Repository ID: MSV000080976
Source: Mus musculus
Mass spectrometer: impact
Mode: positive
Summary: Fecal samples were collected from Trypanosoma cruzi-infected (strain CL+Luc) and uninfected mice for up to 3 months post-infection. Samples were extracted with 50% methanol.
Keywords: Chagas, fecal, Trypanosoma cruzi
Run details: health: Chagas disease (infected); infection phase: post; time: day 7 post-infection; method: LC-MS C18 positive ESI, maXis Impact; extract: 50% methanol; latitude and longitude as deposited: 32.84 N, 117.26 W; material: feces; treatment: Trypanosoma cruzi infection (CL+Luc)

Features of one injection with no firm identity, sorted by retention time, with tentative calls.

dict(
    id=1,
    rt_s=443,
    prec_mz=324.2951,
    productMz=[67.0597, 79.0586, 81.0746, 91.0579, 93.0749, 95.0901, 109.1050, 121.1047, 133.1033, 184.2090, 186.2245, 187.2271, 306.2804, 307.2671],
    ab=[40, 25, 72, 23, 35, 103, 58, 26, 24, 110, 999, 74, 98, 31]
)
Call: Likely the lipid NAE 18:2 (C20H37NO2, [M+H]+). Estimated probability 0.86.
Peak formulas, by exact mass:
  306.2804 C20H36NO+ (loss of H2O)
  186.2245 C12H28N+

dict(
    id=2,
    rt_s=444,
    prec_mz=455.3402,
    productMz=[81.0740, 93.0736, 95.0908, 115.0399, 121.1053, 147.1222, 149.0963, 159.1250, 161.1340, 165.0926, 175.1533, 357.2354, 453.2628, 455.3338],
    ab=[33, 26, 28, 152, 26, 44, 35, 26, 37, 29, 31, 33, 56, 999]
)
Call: Ion C24H48NaO6+, likely [M+Na]+ of C24H48O6; structure open. A better scan would help confirm this. Estimated probability 0.71.
Peak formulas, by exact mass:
  455.3338 precursor
  165.0926 C10H13O2+
  161.1340 C12H17+
  149.0963 C10H13O+
  115.0399 C5H7O3+

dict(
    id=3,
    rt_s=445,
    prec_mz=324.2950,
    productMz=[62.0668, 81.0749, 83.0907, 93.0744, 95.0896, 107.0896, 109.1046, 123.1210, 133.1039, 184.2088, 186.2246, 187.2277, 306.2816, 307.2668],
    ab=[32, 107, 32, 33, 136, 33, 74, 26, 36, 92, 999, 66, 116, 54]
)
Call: The ion is C20H38NO2+. Much of the strong signal is not assigned to this ion.

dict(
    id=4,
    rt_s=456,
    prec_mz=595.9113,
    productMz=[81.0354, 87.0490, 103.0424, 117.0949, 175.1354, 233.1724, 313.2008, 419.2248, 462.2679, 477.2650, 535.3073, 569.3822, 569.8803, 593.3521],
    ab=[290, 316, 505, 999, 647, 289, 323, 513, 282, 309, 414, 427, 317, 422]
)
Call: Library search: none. Formula: undetermined.

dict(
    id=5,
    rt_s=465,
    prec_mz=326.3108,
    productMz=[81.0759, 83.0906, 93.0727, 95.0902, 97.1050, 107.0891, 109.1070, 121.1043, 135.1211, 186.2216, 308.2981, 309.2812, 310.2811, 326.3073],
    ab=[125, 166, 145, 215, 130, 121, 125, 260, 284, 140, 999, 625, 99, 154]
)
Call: Ion C20H40NO2+, likely [M+H]+ of C20H39NO2; structure open. Estimated probability 0.70.
Peak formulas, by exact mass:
  326.3073 precursor
  309.2812 C20H37O2+ (loss of NH3)
  308.2981 C20H38NO+ (loss of H2O)
  186.2216 C12H28N+

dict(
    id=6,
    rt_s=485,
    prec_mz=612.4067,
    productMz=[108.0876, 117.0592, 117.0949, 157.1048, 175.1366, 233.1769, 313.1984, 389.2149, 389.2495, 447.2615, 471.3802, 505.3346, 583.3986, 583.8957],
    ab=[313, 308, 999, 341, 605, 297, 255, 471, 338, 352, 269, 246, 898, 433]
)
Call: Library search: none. Formula: undetermined.

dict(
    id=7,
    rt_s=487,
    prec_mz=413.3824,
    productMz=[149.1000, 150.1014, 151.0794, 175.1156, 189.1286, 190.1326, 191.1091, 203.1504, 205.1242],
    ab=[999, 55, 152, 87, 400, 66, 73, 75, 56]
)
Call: Best ion formula, uncertain: C29H49O+. A better scan would help confirm this.

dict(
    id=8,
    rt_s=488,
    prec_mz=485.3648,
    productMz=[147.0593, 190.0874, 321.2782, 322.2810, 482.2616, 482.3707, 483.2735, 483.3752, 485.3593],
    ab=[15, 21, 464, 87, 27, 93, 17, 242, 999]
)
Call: Ion C29H50NaO4+, likely [M+Na]+ of C29H50O4; structure open. This ion alone may not settle the call. Estimated probability 0.76.

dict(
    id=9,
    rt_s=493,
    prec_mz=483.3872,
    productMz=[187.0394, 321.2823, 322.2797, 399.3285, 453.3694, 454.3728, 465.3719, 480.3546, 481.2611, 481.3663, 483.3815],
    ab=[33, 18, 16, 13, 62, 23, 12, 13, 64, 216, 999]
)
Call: Best ion formula, uncertain: C30H52NaO3+. A better scan would help confirm this.

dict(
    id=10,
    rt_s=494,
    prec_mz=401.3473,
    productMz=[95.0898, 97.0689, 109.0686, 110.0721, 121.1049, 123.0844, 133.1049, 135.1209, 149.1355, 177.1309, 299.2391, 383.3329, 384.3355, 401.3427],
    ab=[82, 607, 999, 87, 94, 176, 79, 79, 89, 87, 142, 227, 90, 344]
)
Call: Ion C27H45O2+, likely [M+H]+ of C27H44O2; structure open. Much of the strong signal is not assigned to this ion.

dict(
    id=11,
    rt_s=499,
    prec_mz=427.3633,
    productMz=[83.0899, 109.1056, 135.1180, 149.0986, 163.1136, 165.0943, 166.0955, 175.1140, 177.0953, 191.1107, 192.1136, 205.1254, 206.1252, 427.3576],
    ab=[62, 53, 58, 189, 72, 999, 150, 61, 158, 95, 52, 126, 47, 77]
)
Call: Best ion formula, uncertain: C29H47O2+. A better scan would help confirm this. Much of the strong signal is not assigned to this ion.

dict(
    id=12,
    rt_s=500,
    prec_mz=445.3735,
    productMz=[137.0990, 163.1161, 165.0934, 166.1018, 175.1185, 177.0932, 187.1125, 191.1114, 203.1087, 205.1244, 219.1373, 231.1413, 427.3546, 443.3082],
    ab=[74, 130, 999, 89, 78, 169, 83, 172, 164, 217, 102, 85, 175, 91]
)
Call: Best ion formula, uncertain: C29H49O3+. A better scan would help confirm this. Estimated probability 0.86.
Peak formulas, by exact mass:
  231.1413 C15H19O2+
  219.1373 C14H19O2+
  205.1244 C13H17O2+
  203.1087 C13H15O2+
  187.1125 C13H15O+
  177.0932 C11H13O2+
  165.0934 C10H13O2+

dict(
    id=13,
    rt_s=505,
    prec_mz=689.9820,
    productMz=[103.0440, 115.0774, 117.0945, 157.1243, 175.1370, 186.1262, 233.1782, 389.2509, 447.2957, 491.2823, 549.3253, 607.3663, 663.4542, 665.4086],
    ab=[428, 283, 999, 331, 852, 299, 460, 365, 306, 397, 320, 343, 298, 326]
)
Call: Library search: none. Formula: undetermined.

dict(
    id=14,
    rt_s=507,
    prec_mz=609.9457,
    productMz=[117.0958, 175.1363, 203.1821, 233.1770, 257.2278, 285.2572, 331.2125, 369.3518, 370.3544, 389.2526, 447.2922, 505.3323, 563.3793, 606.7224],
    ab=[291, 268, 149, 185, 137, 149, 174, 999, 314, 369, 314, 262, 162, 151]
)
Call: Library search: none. Formula: undetermined.

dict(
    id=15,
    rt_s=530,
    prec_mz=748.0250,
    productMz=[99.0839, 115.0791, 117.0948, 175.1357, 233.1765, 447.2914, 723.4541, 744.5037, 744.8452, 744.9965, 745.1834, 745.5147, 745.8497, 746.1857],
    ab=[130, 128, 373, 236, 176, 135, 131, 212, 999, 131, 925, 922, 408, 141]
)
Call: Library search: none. Formula: undetermined.

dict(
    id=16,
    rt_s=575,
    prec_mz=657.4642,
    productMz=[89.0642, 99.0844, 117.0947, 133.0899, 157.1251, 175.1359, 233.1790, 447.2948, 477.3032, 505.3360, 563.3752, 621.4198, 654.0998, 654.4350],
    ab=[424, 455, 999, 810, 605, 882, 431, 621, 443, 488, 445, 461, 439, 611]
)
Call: Best ion formula, uncertain: C34H66NaO10+. The call may need more than this one scan. Much of the strong signal is not assigned to this ion.

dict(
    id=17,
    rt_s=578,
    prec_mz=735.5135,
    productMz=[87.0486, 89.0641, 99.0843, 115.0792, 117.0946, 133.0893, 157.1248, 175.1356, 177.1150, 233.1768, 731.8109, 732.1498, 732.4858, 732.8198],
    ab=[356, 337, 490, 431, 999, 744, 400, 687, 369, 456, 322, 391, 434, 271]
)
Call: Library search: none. Formula: undetermined.

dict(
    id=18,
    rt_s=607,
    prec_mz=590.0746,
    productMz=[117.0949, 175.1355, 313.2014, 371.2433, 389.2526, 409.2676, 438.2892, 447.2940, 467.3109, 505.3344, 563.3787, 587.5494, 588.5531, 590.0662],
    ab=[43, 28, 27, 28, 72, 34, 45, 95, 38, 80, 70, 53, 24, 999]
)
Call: Likely inorganic or metal-containing ion. A better scan would help confirm this. Estimated probability 0.72.

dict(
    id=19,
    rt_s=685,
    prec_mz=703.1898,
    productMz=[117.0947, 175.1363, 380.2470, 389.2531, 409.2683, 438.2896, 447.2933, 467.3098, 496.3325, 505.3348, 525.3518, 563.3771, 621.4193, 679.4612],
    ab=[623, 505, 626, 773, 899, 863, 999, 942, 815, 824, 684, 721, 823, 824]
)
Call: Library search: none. Formula: undetermined.

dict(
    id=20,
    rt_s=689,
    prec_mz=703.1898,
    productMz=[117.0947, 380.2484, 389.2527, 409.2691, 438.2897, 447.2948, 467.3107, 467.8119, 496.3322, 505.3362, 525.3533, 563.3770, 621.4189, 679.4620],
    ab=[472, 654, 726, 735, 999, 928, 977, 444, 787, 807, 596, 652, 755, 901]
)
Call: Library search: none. Formula: undetermined.

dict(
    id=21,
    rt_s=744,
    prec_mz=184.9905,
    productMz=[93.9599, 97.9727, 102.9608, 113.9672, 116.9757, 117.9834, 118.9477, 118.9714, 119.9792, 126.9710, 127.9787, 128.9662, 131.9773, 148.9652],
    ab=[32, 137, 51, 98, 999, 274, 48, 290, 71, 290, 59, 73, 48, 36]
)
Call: Likely inorganic or metal-containing ion. Estimated probability 0.80.
